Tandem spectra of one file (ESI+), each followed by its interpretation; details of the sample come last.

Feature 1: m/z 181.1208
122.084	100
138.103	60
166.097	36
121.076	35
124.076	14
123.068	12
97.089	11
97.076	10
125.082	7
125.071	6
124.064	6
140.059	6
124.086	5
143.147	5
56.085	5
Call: Small ions: 166.097 C8H12N3O+, 138.103 C7H12N3+, 125.071 C6H9N2O+, 124.076 C7H10NO+, 121.076 C7H9N2+. It comes off at 5 s.

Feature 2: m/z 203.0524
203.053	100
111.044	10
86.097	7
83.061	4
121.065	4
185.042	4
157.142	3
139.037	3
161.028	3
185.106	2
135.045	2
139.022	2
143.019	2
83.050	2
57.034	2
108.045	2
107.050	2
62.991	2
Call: Precursor loses H2O to 185.042, CH2O2 + H2O to 139.037. Small ions: 108.045 C6H6NO+, 57.034 C3H5O+. It comes off at 61 s.

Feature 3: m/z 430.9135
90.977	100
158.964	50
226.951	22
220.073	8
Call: Reads as salt cluster ion (C6H6O12Na7+). It comes off at 55 s.

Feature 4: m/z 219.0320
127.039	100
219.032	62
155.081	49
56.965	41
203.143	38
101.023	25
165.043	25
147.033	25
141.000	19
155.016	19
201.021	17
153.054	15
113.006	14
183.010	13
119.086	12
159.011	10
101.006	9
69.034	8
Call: Best ion formula, uncertain: C8H11O5S+. The call may need more than this one scan. It comes off at 78 s.

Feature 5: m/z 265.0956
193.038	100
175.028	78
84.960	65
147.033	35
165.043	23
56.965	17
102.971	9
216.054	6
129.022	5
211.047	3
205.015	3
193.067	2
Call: Reads as calcium adduct ion (CaC9H21O6+). It comes off at 78 s.

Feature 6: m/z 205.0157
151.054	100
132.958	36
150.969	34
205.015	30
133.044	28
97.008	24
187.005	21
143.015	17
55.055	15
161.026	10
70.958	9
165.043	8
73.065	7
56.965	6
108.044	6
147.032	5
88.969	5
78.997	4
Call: Precursor loses H2O to 187.005. It comes off at 78 s.

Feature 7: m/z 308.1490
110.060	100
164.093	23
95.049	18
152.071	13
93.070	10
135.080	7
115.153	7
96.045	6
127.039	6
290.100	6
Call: Formula candidates: C16H22NO5+ (67% of fragment height). Assuming C16H22NO5+: fragments: 164.093 C6H14NO4+, 152.071 C8H10NO2+, 135.080 C9H11O+, 127.039 C6H7O3+, 110.060 C6H8NO+, 96.045 C5H6NO+, 95.049 C6H7O+, 93.070 C7H9+. It comes off at 62 s.

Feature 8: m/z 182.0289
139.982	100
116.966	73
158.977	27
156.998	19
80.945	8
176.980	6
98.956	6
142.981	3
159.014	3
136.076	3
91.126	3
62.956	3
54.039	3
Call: Likely inorganic or metal-containing ion. It comes off at 37 s.

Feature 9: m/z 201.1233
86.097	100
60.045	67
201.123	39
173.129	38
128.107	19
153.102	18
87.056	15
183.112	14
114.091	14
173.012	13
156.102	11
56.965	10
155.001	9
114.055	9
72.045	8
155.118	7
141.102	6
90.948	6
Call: Ion C9H17N2O3+, likely [M+H]+ of C9H16N2O3; structure open. It comes off at 93 s.
Peak formulas, by exact mass: 60.045 C2H6NO+; 72.045 C3H6NO+; 86.097 C5H12N+; 87.056 C3H7N2O+; 114.055 C5H8NO2+ (loss of C4H9NO); 114.091 C6H12NO+ (loss of C3H5NO2); 128.107 C7H14NO+ (loss of C2H3NO2); 141.102 C7H13N2O+ (loss of C2H4O2); 153.102 C8H13N2O+ (loss of CH4O2); 155.118 C8H15N2O+ (loss of CH2O2); 156.102 C8H14NO2+ (loss of CH3NO); 173.129 C8H17N2O2+ (loss of CO); 201.123 C9H17N2O3+ (precursor)
Candidates, with the chance of each: CC(C)CC1N=C(O)C(CO)N=C1O as [M+H]+ 0.30; Cyclo-(Ile-Ser), CCC(C)C1NC(=O)C(CO)NC1=O as [M+H]+ 0.14; Serylleucine, CC(C)CC(NC(=O)C(N)CO)C(=O)O as [M+H-H2O]+ 0.05; something else 0.51

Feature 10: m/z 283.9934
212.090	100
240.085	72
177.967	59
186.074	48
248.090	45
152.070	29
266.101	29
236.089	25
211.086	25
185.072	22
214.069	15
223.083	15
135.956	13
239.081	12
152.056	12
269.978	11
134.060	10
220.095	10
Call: No annotation. It comes off at 58 s.

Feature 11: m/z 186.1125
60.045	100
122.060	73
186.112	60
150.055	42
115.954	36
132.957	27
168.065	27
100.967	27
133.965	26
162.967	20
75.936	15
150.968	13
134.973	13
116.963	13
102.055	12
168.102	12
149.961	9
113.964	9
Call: Ion C9H16NO3+, likely [M+H]+ of C9H15NO3; structure open. It comes off at 57 s.

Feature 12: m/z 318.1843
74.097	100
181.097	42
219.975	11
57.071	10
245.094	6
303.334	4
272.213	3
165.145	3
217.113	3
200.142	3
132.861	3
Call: Formula candidates: C14H28N3O3S+ (59% of fragment height). The first would be C14H27N3O3S as [M+H]+. Assuming C14H28N3O3S+: fragment formulas: 181.097 C9H13N2O2+, 74.097 C4H12N+, 57.071 C4H9+. It comes off at 79 s.

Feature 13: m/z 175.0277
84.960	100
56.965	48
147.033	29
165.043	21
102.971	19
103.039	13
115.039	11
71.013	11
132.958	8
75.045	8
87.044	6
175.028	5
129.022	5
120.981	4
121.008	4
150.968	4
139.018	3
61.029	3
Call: Reads as calcium adduct ion (CaC5H11O4+). It comes off at 63 s.

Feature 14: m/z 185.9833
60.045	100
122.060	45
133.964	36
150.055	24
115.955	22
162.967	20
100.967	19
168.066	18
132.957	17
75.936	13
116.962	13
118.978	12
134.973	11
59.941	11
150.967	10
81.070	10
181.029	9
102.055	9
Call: Likely inorganic or metal-containing ion. It comes off at 56 s.

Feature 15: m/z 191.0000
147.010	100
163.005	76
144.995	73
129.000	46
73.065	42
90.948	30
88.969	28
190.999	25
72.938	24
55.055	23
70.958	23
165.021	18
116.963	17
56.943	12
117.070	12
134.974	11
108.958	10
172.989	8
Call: Reads as iron adduct ion (FeC5H11O4+). It comes off at 76 s.

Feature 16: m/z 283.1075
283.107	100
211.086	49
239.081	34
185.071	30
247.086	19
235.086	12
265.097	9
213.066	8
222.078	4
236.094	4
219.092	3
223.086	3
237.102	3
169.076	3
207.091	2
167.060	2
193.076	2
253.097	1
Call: Ion C16H15N2O3+, likely [M+H]+ of C16H14N2O3; structure open. It comes off at 59 s.
Peak formulas, by exact mass: 167.060 C11H7N2+; 169.076 C11H9N2+; 185.071 C11H9N2O+ (loss of C5H6O2); 207.091 C14H11N2+ (loss of C2H4O3); 211.086 C13H11N2O+ (loss of C3H4O2); 213.066 C12H9N2O2+ (loss of C4H6O); 219.092 C15H11N2+ (loss of CH2O2 + H2O); 223.086 C14H11N2O+ (loss of C2H4O2); 235.086 C15H11N2O+ (loss of CH4O2); 239.081 C14H11N2O2+ (loss of C2H4O); 247.086 C16H11N2O+ (loss of 2 H2O); 265.097 C16H13N2O2+ (loss of H2O); 283.107 C16H15N2O3+ (precursor)

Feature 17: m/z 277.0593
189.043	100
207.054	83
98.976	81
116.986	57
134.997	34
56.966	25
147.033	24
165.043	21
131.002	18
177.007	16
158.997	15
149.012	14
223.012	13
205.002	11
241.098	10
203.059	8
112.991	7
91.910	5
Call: Reads as calcium adduct ion (CaC9H17O7+). It comes off at 76 s.

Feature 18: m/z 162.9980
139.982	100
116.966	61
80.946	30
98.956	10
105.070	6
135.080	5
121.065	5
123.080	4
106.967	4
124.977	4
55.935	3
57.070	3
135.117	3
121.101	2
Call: Likely inorganic or metal-containing ion. It comes off at 34 s.

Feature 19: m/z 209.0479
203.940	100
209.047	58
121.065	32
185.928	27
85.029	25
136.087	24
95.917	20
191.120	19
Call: Small ions: 121.065 C8H9O+, 85.029 C4H5O2+. It comes off at 58 s.

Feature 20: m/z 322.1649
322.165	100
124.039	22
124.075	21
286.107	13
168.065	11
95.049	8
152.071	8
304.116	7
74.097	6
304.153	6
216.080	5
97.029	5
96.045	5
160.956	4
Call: Best ion formula, uncertain: C17H24NO5+. It comes off at 62 s.
Peak formulas, by exact mass: 74.097 C4H12N+; 95.049 C6H7O+; 96.045 C5H6NO+; 97.029 C5H5O2+; 124.039 C6H6NO2+; 124.075 C7H10NO+; 152.071 C8H10NO2+; 168.065 C8H10NO3+; 322.165 C17H24NO5+ (precursor)

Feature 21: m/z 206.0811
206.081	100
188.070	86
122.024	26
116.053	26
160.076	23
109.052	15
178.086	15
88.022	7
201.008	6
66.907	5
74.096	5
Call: Ion C11H12NO3+, likely [M+H]+ of C11H11NO3; structure open. It comes off at 86 s.
Peak formulas, by exact mass: 109.052 C6H7NO+•; 122.024 C6H4NO2+ (loss of C5H8O); 160.076 C10H10NO+ (loss of CH2O2); 178.086 C10H12NO2+ (loss of CO); 188.070 C11H10NO2+ (loss of H2O); 206.081 C11H12NO3+ (precursor)
Candidates for C11H11NO3 [M+H]+, with the chance of each: C#CCCC(=O)Nc1c(O)cccc1O (in silico) 0.14; 3-[(4-hydroxyanilino)methylidene]oxolan-2-one, O=C1OCCC1=CNc1ccc(O)cc1 0.05; something else 0.81

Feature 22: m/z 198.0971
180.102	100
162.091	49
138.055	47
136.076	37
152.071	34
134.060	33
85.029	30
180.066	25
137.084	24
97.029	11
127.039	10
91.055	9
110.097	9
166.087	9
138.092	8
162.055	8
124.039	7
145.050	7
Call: Best ion formula, uncertain: C6H16NO6+. This ion alone may not settle the call. Some main peaks are unassigned, so the spectrum may be mixed. It comes off at 59 s.

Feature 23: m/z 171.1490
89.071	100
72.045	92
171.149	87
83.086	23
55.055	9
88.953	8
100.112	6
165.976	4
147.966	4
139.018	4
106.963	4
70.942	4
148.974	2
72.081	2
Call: Ion C9H19N2O+, likely [M+H]+ of C9H18N2O; structure open. It comes off at 20 s.
Peak formulas, by exact mass: 55.055 C4H7+; 72.045 C3H6NO+ (loss of C6H13N); 83.086 C6H11+ (loss of C3H8N2O); 89.071 C3H9N2O+ (loss of C6H10); 100.112 C6H14N+ (loss of C3H5NO); 171.149 C9H19N2O+ (precursor)
Candidates for C9H18N2O [M+H]+, with the chance of each: 3-Cyclohexyl-1,1-dimethylurea, CN(C)C(=O)NC1CCCCC1 0.28; something else 0.72

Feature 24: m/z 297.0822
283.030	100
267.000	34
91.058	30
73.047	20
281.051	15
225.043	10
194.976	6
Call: Reads as iron adduct ion (FeC10H25O4S+). It comes off at 64 s.

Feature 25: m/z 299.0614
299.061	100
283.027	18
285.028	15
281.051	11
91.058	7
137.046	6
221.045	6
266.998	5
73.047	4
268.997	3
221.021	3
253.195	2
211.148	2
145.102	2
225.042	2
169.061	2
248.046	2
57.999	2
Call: Likely metal adduct ion. It comes off at 75 s.

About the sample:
Sample origin: Bacillus subtilis and Botrytis cinerea
Instrument: Q Exactive HF
Study design: Native metabolomics of exometabolomes from Bacillus subtilis, Botrytis cinerea and their co-culture, probed with Bacillus extracellular matrix proteins. The design compares the co-culture with each monoculture to study antagonism.
Treatment: co-culture
Method: native metabolomics, Q Exactive HF
Dataset: 20220712- Native metabolomics
